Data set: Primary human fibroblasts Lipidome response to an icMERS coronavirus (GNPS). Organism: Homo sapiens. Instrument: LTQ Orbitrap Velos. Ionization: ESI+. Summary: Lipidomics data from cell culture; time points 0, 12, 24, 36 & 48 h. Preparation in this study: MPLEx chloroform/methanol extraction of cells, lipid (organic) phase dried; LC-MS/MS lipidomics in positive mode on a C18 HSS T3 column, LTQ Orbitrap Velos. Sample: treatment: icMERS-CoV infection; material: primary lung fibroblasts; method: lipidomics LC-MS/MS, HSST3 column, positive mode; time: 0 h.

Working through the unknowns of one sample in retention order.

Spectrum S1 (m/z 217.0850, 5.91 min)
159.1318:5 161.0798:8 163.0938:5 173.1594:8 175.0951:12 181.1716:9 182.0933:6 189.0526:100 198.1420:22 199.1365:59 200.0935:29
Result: The ion is C13H13O3+. A better scan would help confirm this. Much of the strong signal is not assigned to this ion.

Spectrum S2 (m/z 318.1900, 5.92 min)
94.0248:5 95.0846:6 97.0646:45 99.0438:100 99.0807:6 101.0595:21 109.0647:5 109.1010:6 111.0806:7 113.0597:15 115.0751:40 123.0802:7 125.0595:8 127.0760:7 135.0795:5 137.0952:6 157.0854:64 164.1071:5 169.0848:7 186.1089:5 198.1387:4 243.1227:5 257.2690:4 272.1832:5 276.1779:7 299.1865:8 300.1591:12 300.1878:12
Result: Candidate ion formulas, none certain: C15H28NO6+ (87% of fragment height). Top candidate: [M+H]+ of C15H27NO6. Under C15H28NO6+: fragments: 276.1779 C13H26NO5+, 272.1832 C14H26NO4+, 243.1227 C12H19O5+, 169.0848 C9H13O3+, 164.1071 C10H14NO+, 157.0854 C8H13O3+, 137.0952 C9H13O+, 135.0795 C9H11O+, 127.0760 C7H11O2+, 125.0595 C7H9O2+, 123.0802 C8H11O+, 115.0751 C6H11O2+, 113.0597 C6H9O2+, 111.0806 C7H11O+, 109.1010 C8H13+, 109.0647 C7H9O+, 101.0595 C5H9O2+, 99.0807 C6H11O+, 99.0438 C5H7O2+, 97.0646 C6H9O+, 95.0846 C7H11+. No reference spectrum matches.

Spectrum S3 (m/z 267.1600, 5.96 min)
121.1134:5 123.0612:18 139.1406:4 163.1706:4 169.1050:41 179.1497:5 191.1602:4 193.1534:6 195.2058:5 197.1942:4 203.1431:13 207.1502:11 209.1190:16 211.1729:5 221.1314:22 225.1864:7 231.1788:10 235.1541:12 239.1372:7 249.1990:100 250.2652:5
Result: The ion is C15H23O4+. A better scan would help confirm this. Much of the strong signal is not assigned to this ion.

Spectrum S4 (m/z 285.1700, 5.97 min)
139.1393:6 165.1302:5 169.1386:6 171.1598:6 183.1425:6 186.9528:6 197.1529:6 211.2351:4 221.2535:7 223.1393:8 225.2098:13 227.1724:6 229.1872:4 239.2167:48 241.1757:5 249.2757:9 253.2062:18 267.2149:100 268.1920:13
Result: Best ion formula, uncertain: C15H25O5+. A better scan would help confirm this. Much of the strong signal is not assigned to this ion.

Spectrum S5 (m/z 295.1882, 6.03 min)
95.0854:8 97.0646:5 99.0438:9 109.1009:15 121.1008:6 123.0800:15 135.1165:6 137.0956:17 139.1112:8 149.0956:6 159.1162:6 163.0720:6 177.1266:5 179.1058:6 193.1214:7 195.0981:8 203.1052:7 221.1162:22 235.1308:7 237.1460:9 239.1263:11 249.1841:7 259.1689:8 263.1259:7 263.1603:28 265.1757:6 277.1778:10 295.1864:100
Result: Neutral losses: H2O to 277.1778, CH4O to 263.1603, 2 H2O to 259.1689, C4H8 to 239.1263. Low-mass fragments fit 159.1162 C12H15+, 135.1165 C10H15+, 121.1008 C9H13+, 109.1009 C8H13+, 95.0854 C7H11+. No formula scored well. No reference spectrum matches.

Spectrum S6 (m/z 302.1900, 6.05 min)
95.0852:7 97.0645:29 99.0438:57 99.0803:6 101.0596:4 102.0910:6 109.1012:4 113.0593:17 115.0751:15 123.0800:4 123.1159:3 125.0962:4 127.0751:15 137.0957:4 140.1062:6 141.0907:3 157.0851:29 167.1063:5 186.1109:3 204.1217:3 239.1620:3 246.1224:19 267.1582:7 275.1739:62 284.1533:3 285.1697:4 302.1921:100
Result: Low-mass fragments fit 109.1012 C8H13+, 95.0852 C7H11+. No formula scored well. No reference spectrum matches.

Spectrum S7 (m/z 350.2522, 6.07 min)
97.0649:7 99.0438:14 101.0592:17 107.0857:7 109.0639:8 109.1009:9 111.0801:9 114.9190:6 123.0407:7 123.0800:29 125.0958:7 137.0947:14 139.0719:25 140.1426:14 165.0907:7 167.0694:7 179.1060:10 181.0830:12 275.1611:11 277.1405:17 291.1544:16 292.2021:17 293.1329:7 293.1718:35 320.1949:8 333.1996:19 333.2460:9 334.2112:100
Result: Low-mass fragments fit 140.1426 C9H18N+, 109.1009 C8H13+, 107.0857 C8H11+. No formula scored well. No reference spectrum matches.

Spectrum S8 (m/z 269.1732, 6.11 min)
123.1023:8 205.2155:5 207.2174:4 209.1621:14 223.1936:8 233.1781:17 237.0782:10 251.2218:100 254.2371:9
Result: The ion is C15H25O4+. A better scan would help confirm this. Much of the strong signal is not assigned to this ion.

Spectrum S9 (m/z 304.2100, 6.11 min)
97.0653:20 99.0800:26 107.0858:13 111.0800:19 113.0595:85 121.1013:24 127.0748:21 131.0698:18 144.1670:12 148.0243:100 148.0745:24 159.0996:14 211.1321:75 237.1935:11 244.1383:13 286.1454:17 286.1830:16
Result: Low-mass fragments fit 121.1013 C9H13+, 107.0858 C8H11+. No formula scored well. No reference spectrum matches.

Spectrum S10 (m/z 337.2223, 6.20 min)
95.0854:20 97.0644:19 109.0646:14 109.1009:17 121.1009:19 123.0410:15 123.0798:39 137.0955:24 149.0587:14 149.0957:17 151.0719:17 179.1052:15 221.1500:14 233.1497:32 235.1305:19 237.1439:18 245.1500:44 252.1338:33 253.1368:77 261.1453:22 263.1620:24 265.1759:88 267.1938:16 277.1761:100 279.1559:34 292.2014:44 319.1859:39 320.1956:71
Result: Neutral losses: NH3 to 320.1956, CH3NO to 292.2014. Low-mass fragments fit 121.1009 C9H13+, 109.1009 C8H13+, 95.0854 C7H11+. No formula scored well. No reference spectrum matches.

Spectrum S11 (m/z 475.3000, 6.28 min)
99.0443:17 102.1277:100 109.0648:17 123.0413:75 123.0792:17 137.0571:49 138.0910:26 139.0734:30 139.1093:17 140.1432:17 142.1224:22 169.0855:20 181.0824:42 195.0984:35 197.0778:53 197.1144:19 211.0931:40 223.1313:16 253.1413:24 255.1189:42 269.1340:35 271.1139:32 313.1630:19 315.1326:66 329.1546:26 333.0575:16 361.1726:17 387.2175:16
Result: Low-mass fragments fit 140.1432 C9H18N+, 102.1277 C6H16N+. No formula scored well. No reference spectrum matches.

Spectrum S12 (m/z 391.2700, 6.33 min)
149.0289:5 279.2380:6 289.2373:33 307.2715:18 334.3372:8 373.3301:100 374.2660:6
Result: The ion is C21H35N4O3+. A better scan would help confirm this. Much of the strong signal is not assigned to this ion.

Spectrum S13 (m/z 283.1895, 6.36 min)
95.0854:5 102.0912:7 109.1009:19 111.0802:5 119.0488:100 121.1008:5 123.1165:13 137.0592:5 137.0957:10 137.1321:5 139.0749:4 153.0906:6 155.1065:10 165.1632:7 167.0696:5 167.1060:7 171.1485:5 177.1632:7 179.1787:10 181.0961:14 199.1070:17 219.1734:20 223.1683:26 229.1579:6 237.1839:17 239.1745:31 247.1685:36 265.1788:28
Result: Best ion formula, uncertain: C16H27O4+.
Peak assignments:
- 95.0854: C7H11+
- 109.1009: C8H13+
- 111.0802: C7H11O+
- 119.0488: C8H7O+
- 121.1008: C9H13+
- 123.1165: C9H15+
- 137.0592: C8H9O2+
- 137.0957: C9H13O+
- 137.1321: C10H17+
- 139.0749: C8H11O2+
- 153.0906: C9H13O2+
- 155.1065: C9H15O2+
- 165.1632: C12H21+
- 167.0696: C9H11O3+
- 167.1060: C10H15O2+
- 177.1632: C13H21+
- 179.1787: C13H23+
- 219.1734: C15H23O+
- 223.1683: C14H23O2+
- 229.1579: C16H21O+
- 237.1839: C15H25O2+
- 247.1685: C16H23O2+
- 265.1788: C16H25O3+

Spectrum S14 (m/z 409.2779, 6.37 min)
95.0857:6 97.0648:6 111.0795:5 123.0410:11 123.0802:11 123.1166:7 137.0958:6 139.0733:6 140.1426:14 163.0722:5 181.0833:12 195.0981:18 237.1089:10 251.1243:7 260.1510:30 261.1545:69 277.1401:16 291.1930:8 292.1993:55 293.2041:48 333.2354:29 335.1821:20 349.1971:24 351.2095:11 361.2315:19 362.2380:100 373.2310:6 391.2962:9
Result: Best ion formula, uncertain: C21H37N4O4+. Another ion of the same compound would help confirm this.
Peak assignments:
- 95.0857: C7H11+
- 97.0648: C6H9O+
- 111.0795: C7H11O+
- 123.0410: C2H7N2O4+
- 123.0802: C8H11O+
- 123.1166: C9H15+
- 137.0958: C9H13O+
- 140.1426: C9H18N+
- 163.0722: C5H11N2O4+
- 261.1545: C10H21N4O4+
- 292.1993: C16H26N3O2+

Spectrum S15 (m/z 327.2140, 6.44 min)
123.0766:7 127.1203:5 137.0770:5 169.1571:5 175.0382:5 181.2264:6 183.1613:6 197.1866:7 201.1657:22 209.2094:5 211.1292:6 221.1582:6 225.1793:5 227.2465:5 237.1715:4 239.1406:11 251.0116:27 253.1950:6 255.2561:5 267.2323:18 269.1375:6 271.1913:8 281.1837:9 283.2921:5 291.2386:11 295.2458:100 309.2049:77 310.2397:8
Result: Neutral losses: H2O to 309.2049, HCl to 291.2386. No formula scored well. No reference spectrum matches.

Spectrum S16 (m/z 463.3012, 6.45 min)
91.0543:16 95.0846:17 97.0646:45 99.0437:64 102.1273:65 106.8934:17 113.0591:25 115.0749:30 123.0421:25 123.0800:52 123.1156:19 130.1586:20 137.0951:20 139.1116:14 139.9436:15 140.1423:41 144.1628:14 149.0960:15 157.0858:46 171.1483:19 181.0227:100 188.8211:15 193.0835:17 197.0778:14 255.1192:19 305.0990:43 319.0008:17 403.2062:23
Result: Low-mass fragments fit 140.1423 C9H18N+, 130.1586 C8H20N+, 102.1273 C6H16N+, 91.0543 C7H7+. Commonly read as 91.0543 (benzyl or tropylium), though other structures fit. No formula scored well. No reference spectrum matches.

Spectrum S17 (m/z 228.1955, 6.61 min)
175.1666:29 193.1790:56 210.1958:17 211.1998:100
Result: The ion is C13H26NO2+. A better scan would help confirm this. Much of the strong signal is not assigned to this ion.

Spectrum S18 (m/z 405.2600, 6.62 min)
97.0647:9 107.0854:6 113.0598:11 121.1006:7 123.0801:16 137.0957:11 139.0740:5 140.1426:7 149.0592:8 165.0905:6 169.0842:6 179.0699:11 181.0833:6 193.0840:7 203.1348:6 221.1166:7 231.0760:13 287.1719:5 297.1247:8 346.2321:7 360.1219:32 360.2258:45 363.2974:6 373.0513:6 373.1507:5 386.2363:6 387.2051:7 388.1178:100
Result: Low-mass fragments fit 140.1426 C9H18N+, 107.0854 C8H11+. No formula scored well. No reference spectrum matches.

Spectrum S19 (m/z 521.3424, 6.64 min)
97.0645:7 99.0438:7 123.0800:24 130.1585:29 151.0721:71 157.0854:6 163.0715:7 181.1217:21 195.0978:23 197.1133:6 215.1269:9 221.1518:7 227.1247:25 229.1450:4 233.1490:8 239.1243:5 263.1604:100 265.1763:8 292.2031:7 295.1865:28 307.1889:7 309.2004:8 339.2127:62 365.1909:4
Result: Low-mass fragments fit 130.1585 C8H20N+. Candidate ion formulas, none certain: C25H49N2O9+ (94% of fragment height). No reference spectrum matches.
